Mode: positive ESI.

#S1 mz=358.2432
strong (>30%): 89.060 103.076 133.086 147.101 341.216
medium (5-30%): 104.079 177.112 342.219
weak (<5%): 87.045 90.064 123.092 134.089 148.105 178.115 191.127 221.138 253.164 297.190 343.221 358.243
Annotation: Likely COCCOCCOCCOCCOCCOCCOCCO (C15H32O8, [M+NH4]+). Observed at 2.3 min.
Candidates for C15H32O8 [M+NH4]+, with the chance of each: 0.76 COCCOCCOCCOCCOCCOCCOCCO; 0.24 none of these
Peak assignments: 89.060 C4H9O2+; 103.076 C5H11O2+ from *CCOCCOC; 147.101 C7H15O3+ from *CCOCCOCCOC; 177.112 C8H17O4+; 341.216 C15H33O8+ (loss of NH3); 358.243 precursor

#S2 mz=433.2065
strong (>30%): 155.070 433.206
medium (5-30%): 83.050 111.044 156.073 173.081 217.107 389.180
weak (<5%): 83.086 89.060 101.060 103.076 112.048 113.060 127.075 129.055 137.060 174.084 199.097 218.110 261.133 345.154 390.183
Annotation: [M+H]+ of C20H32O10; best candidate, uncertain: 1,4,7,14,17,20-hexaoxacyclohexacosane-8,13,21,26-tetrone, O=C1CCCCC(=O)OCCOCCOC(=O)CCCCC(=O)OCCOCCO1. Class: Carboxylic acids and derivatives. Observed at 2.4 min.
Candidates for C20H32O10 [M+H]+, with the chance of each: 0.67 1,4,7,14,17,20-hexaoxacyclohexacosane-8,13,21,26-tetrone, O=C1CCCCC(=O)OCCOCCOC(=O)CCCCC(=O)OCCOCCO1; 0.33 none of these
Peak assignments: 83.050 C5H7O+; 111.044 C6H7O2+; 127.075 C7H11O2+; 129.055 C6H9O3+; 217.107 C10H17O5+; 389.180 C18H29O9+ (loss of C2H4O); 433.206 precursor

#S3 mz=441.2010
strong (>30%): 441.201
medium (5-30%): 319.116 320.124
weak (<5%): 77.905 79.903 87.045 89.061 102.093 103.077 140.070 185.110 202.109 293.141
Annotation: Ion C23H26N6NaO2+, likely [M+Na]+ of C23H26N6O2; structure open. This ion alone may not settle the call. Observed at 2.3 min.
Peak assignments: 102.093 C5H12NO+; 103.077 C5H11O2+; 185.110 C12H13N2+; 293.141 C17H17N4O+; 319.116 C16H16N4NaO2+; 441.201 precursor

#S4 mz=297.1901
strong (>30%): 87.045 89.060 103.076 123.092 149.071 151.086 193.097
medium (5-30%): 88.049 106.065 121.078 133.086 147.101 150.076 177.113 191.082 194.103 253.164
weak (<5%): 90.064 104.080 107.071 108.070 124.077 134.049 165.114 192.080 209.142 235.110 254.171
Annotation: Ion formula probably C13H29O7+. Some main peaks are unassigned, so the spectrum may be mixed. Observed at 2.3 min.

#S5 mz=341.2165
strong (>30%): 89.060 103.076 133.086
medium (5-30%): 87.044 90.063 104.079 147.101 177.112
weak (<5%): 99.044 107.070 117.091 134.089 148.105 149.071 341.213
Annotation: Tentatively COCCOCCOCCOCCOCCOCCOCCO or a related isomer (C15H32O8, [M+H]+). Class: Organooxygen compounds. Observed at 2.3 min.
Candidates for C15H32O8 [M+H]+, with the chance of each: 0.41 COCCOCCOCCOCCOCCOCCOCCO; 0.59 none of these
Peak assignments: 87.044 C4H7O2+; 89.060 C4H9O2+; 103.076 C5H11O2+; 147.101 C7H15O3+; 177.112 C8H17O4+

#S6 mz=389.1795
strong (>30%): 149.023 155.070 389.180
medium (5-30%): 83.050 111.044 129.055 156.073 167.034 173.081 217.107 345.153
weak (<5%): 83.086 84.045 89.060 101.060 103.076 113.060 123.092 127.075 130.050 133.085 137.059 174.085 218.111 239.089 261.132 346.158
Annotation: [M+H]+ of C18H28O9; best candidate, uncertain: 1,4,7,14,17-pentaoxacyclotricosane-8,13,18,23-tetrone, O=C1CCCCC(=O)OCCOC(=O)CCCCC(=O)OCCOCCO1. Observed at 2.3 min.
Candidates for C18H28O9 [M+H]+, with the chance of each: 0.65 1,4,7,14,17-pentaoxacyclotricosane-8,13,18,23-tetrone, O=C1CCCCC(=O)OCCOC(=O)CCCCC(=O)OCCOCCO1; 0.35 none of these
Peak assignments: 83.050 C5H7O+; 101.060 C5H9O2+; 111.044 C6H7O2+; 127.075 C7H11O2+; 129.055 C6H9O3+; 149.023 C8H5O3+; 167.034 C8H7O4+; 217.107 C10H17O5+; 239.089 C12H15O5+; 345.153 C16H25O8+ (loss of C2H4O); 389.180 precursor

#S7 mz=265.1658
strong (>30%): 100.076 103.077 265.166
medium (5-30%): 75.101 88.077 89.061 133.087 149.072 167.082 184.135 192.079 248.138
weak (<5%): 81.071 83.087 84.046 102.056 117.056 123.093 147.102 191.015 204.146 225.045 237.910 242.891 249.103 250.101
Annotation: Ion formula probably C13H21N4O2+. Class: Benzene and substituted derivatives. Observed at 2.3 min.
Peak assignments: 81.071 C6H9+; 83.087 C6H11+; 88.077 C4H10NO+; 100.076 C5H10NO+; 102.056 C4H8NO2+; 103.077 C5H11O2+; 123.093 C7H11N2+; 149.072 C8H9N2O+; 167.082 C8H11N2O2+ (loss of C5H10N2); 184.135 C10H18NO2+ (loss of C3H3N3); 192.079 C9H10N3O2+ (loss of C4H11N); 248.138 C13H18N3O2+ (loss of NH3); 265.166 precursor

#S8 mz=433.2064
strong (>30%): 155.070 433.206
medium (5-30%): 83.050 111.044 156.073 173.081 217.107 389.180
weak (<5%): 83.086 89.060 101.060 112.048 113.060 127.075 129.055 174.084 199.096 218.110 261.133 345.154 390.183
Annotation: [M+H]+ of C20H32O10; best candidate, uncertain: 1,4,7,14,17,20-hexaoxacyclohexacosane-8,13,21,26-tetrone, O=C1CCCCC(=O)OCCOCCOC(=O)CCCCC(=O)OCCOCCO1. Class: Carboxylic acids and derivatives. Observed at 2.3 min.
Candidates for C20H32O10 [M+H]+, with the chance of each: 0.67 1,4,7,14,17,20-hexaoxacyclohexacosane-8,13,21,26-tetrone, O=C1CCCCC(=O)OCCOCCOC(=O)CCCCC(=O)OCCOCCO1; 0.33 none of these
Peak assignments: 83.050 C5H7O+; 111.044 C6H7O2+; 127.075 C7H11O2+; 129.055 C6H9O3+; 217.107 C10H17O5+; 389.180 C18H29O9+ (loss of C2H4O); 433.206 precursor

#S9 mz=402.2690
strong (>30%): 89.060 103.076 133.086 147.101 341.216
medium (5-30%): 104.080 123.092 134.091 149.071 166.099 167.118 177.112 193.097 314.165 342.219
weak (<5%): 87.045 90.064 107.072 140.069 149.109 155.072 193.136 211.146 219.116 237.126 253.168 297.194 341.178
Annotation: Tentatively COCCOCCOCCOCCOCCOCCOCCOCCO or a related isomer (C17H36O9, [M+NH4]+). Observed at 2.3 min.
Candidates for C17H36O9 [M+NH4]+, with the chance of each: 0.35 COCCOCCOCCOCCOCCOCCOCCOCCO; 0.65 none of these
Peak assignments: 89.060 C4H9O2+; 103.076 C5H11O2+; 107.072 C4H11O3+; 147.101 C7H15O3+; 177.112 C8H17O4+; 341.216 C15H33O8+ (loss of C2H7NO)

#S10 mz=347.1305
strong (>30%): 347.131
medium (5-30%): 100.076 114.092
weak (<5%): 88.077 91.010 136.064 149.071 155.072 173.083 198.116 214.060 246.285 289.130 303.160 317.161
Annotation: Ion formula probably C13H24NaO9+. This ion alone may not settle the call. Observed at 2.2 min.

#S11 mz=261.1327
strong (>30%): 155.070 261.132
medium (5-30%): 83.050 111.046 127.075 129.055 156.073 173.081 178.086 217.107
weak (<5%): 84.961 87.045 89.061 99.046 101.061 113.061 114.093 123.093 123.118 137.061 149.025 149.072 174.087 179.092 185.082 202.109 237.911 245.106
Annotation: Likely magnesium adduct ion: MgC12H19N3O2+. Observed at 2.3 min.

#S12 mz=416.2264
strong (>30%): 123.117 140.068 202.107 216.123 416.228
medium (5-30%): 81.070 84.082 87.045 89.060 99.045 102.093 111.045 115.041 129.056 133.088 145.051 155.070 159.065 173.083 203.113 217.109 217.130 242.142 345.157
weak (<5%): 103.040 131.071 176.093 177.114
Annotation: Ion C20H34NO8+, likely [M+H]+ of C20H33NO8; structure open. This scan alone may not settle the call. Observed at 2.2 min.
Peak assignments: 81.070 C6H9+; 84.082 C5H10N+; 87.045 C4H7O2+; 89.060 C4H9O2+; 99.045 C5H7O2+; 102.093 C5H12NO+; 111.045 C6H7O2+; 115.041 C5H7O3+; 123.117 C9H15+; 129.056 C6H9O3+; 145.051 C6H9O4+; 159.065 C7H11O4+; 202.107 C9H16NO4+; 216.123 C10H18NO4+; 217.109 C10H17O5+; 345.157 C16H25O8+ (loss of C4H9N); 416.228 precursor

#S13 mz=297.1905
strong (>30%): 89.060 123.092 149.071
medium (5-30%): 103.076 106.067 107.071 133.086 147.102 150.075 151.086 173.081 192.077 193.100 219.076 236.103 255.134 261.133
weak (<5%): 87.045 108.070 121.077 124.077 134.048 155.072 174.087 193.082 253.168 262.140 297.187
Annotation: Ion formula probably C13H29O7+. This scan alone may not settle the call. Some main peaks are unassigned, so the spectrum may be mixed. Observed at 2.2 min.

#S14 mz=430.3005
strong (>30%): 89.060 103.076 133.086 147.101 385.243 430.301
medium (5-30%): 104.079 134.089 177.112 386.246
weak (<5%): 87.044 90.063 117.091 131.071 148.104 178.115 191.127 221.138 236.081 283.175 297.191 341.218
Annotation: Neutral losses: C2H7N to 385.243. Small ions: 89.060 C4H9O2+. Observed at 2.4 min.

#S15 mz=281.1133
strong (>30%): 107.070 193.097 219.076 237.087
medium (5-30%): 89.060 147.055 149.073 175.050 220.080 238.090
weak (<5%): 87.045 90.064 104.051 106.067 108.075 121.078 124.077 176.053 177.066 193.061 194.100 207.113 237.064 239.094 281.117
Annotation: Ion formula probably C13H17N2O5+. This ion alone may not settle the call. Observed at 2.3 min.
Peak assignments: 89.060 C4H9O2+; 107.070 C4H11O3+; 147.055 C8H7N2O+; 149.073 C8H9N2O+; 175.050 C9H7N2O2+; 193.061 C9H9N2O3+ (loss of C4H8O2); 193.097 C10H13N2O2+ (loss of C3H4O3); 219.076 C11H11N2O3+ (loss of C2H6O2); 237.087 C11H13N2O4+ (loss of C2H4O); 281.117 precursor

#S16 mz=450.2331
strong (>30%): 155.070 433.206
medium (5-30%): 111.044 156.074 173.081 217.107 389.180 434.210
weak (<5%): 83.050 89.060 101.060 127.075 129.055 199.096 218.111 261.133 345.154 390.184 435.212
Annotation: Likely 1,4,7,14,17,20-hexaoxacyclohexacosane-8,13,21,26-tetrone, O=C1CCCCC(=O)OCCOCCOC(=O)CCCCC(=O)OCCOCCO1 (C20H32O10, [M+NH4]+). Class: Carboxylic acids and derivatives. Observed at 2.2 min.
Candidates for C20H32O10 [M+NH4]+, with the chance of each: 0.74 1,4,7,14,17,20-hexaoxacyclohexacosane-8,13,21,26-tetrone, O=C1CCCCC(=O)OCCOCCOC(=O)CCCCC(=O)OCCOCCO1; 0.26 none of these
Peak assignments: 83.050 C5H7O+; 111.044 C6H7O2+; 217.107 C10H17O5+; 389.180 C18H29O9+ (loss of C2H7NO); 433.206 C20H33O10+ (loss of NH3)

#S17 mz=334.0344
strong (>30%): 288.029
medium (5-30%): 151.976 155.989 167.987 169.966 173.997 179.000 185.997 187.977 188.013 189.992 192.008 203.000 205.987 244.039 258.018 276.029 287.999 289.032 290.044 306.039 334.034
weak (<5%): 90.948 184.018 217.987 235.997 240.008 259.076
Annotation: Likely iron adduct ion: FeC11H18O8+. Observed at 2.4 min.

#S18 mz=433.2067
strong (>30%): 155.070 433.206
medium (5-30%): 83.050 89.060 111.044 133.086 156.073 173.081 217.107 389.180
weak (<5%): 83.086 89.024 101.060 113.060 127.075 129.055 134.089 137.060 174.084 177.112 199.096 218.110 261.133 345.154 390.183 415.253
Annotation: [M+H]+ of C20H32O10; best candidate, uncertain: 1,4,7,14,17,20-hexaoxacyclohexacosane-8,13,21,26-tetrone, O=C1CCCCC(=O)OCCOCCOC(=O)CCCCC(=O)OCCOCCO1. Class: Carboxylic acids and derivatives. Observed at 2.2 min.
Candidates for C20H32O10 [M+H]+, with the chance of each: 0.66 1,4,7,14,17,20-hexaoxacyclohexacosane-8,13,21,26-tetrone, O=C1CCCCC(=O)OCCOCCOC(=O)CCCCC(=O)OCCOCCO1; 0.34 none of these
Peak assignments: 83.050 C5H7O+; 89.060 C4H9O2+; 111.044 C6H7O2+; 127.075 C7H11O2+; 129.055 C6H9O3+; 217.107 C10H17O5+; 389.180 C18H29O9+ (loss of C2H4O); 433.206 precursor

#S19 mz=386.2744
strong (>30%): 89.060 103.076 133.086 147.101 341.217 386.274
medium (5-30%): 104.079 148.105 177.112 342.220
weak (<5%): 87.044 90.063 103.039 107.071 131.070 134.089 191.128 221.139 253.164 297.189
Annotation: Ion formula probably C17H40NO8+. Observed at 2.2 min.
Peak assignments: 89.060 C4H9O2+; 103.076 C5H11O2+; 147.101 C7H15O3+; 177.112 C8H17O4+; 297.189 C13H29O7+ (loss of C4H11NO); 341.217 C15H33O8+ (loss of C2H7N); 386.274 precursor

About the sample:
Source: Homo sapiens
Instrument: Q Exactive
Preparation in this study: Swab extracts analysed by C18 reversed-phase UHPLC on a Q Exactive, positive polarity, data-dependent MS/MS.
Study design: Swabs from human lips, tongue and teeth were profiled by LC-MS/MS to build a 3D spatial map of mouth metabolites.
Method: C18 RP-UHPLC, Q Exactive, positive mode
Material: mouth swab
Title: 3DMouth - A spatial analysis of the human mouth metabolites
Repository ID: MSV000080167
